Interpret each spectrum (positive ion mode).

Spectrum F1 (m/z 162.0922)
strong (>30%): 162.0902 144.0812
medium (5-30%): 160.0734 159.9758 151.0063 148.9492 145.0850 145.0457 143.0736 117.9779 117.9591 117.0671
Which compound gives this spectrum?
Precursor loses H2O to 144.0812. Small ions: 144.0812 C10H10N+. tR 3.2 min.

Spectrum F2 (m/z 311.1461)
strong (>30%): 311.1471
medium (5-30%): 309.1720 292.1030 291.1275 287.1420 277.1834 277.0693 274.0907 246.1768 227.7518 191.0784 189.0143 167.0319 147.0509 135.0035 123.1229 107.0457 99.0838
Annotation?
Best ion formula, uncertain: C14H24NaO6+. Another ion of the same compound would help confirm this. tR 3.2 min.

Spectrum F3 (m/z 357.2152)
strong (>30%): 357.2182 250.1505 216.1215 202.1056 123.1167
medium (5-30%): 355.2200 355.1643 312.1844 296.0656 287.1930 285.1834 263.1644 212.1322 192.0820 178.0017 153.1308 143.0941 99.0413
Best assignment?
Small ions: 123.1167 C9H15+. tR 3.1 min.

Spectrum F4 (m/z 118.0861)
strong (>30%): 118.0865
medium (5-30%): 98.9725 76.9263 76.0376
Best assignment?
The ion is C5H12NO2+. tR 3.5 min.

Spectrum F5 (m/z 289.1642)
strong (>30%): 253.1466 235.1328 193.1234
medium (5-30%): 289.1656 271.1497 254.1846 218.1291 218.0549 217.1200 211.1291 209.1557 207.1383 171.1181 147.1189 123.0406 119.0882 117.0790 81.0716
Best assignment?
Best ion formula, uncertain: C14H25O6+. tR 3.2 min.

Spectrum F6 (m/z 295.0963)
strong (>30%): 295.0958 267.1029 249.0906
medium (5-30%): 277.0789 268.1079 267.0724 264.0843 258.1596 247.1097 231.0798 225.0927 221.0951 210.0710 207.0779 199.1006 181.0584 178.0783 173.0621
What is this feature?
The ion is C18H15O4+. tR 3.4 min.

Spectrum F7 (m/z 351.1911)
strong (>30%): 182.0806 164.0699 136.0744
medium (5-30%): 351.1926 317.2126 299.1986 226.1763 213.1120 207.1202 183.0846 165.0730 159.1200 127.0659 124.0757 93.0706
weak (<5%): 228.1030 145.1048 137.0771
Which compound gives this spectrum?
Ion C18H27N2O5+, likely [M+H]+ of C18H26N2O5; structure open. This scan alone may not settle the call. tR 3.5 min.
Annotated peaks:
93.0706 C7H9+
124.0757 C7H10NO+
164.0699 C9H10NO2+
182.0806 C9H12NO3+
213.1120 C11H17O4+
351.1926 precursor

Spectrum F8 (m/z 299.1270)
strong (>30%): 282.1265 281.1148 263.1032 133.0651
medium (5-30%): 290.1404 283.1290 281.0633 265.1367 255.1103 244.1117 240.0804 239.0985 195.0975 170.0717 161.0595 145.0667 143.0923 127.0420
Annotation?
Best ion formula, uncertain: C18H19O4+. tR 3.2 min.

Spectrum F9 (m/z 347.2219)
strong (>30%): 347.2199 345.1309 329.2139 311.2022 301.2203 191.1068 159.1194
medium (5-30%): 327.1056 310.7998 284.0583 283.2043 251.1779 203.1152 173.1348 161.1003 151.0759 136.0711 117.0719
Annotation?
Best ion formula, uncertain: C21H31O4+. Much of the strong signal is not assigned to this ion. tR 3.5 min.

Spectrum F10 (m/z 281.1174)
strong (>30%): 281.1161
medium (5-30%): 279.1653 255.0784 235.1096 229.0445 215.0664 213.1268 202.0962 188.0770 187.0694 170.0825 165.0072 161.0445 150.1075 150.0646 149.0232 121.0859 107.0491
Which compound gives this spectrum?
Best ion formula, uncertain: C18H17O3+. tR 3.2 min.

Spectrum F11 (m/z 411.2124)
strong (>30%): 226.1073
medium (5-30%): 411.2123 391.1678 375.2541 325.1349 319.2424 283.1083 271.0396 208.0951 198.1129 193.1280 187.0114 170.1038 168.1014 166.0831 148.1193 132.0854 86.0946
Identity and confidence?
Small ions: 170.1038 C6H12N5O+. tR 3.1 min.

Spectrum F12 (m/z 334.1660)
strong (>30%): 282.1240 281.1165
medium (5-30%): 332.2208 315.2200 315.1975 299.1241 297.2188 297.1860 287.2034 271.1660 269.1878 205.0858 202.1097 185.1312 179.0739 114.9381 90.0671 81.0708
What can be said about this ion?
Best ion formula, uncertain: C18H24NO5+. This scan alone may not settle the call. tR 3.2 min.

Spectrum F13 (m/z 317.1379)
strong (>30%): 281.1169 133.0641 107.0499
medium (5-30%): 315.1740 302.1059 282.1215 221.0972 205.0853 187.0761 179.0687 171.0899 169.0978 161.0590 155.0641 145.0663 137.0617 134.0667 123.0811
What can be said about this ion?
Ion C18H21O5+, likely [M+H]+ of C18H20O5; structure open. tR 3.2 min.
Annotated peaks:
107.0499 C7H7O+
123.0811 C8H11O+
133.0641 C9H9O+
161.0590 C10H9O2+
187.0761 C12H11O2+
205.0853 C12H13O3+
281.1169 C18H17O3+ (2 H2O lost)

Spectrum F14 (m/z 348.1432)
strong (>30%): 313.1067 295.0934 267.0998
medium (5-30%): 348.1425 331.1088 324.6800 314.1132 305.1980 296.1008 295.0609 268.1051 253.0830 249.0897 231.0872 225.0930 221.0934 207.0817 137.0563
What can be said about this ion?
Best ion formula, uncertain: C18H22NO6+. This scan alone may not settle the call. tR 3.4 min.

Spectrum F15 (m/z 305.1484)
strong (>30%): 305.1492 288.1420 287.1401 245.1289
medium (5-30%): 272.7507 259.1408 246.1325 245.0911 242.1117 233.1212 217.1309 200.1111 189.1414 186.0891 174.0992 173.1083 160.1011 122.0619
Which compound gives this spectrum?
Best ion formula, uncertain: C16H21N2O4+. This scan alone may not settle the call. tR 3.4 min.

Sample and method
Source: Mus musculus
Instrument: Bruker impact HD (Q-TOF)
Preparation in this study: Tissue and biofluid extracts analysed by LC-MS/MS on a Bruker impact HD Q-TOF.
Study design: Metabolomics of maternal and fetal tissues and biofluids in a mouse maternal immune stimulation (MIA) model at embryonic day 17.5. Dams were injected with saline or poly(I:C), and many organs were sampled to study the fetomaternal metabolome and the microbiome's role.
Time: embryonic day 17.5
Title: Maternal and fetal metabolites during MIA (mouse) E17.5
